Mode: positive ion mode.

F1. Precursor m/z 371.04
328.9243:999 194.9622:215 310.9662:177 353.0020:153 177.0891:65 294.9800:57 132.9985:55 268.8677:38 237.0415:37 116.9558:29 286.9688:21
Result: Reads as inorganic or metal-containing ion. Retention time: 49.2 min.

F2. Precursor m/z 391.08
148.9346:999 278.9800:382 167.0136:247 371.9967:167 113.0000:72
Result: Reads as inorganic or metal-containing ion. Retention time: 50.0 min.

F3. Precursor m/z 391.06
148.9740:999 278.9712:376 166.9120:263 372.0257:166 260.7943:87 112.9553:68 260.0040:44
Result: Reads as inorganic or metal-containing ion. Retention time: 50.2 min.

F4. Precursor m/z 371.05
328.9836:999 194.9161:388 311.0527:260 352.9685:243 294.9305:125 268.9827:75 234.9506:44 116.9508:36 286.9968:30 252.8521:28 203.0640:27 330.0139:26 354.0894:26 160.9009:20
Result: Reads as inorganic or metal-containing ion. Retention time: 50.0 min.

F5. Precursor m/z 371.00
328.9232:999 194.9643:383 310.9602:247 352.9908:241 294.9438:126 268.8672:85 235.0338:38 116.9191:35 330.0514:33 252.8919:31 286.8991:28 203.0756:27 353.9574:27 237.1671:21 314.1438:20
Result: Reads as inorganic or metal-containing ion. Retention time: 50.4 min.

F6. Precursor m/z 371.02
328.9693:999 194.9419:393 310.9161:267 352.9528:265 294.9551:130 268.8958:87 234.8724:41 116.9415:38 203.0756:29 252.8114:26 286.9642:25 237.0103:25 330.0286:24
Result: Reads as inorganic or metal-containing ion. Retention time: 50.3 min.

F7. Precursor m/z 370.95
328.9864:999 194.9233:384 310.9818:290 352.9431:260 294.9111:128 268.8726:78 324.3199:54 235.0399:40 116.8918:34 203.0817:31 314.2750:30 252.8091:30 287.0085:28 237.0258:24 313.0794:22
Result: Reads as inorganic or metal-containing ion. Retention time: 49.6 min.

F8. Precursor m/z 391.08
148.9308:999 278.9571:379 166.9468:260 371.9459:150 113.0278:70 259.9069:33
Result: Reads as inorganic or metal-containing ion. Retention time: 49.5 min.

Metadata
Organism listed for the study: Uncultured marine microbial community
Mass spectrometer: LTQ
Material: marine particulate organic matter
Method: positive ionization, LTQ
Extract: intact polar lipids
Setting: water column depth 140 m
Study: Intact Polar Lipids from Marine Particulate Org Surface
MassIVE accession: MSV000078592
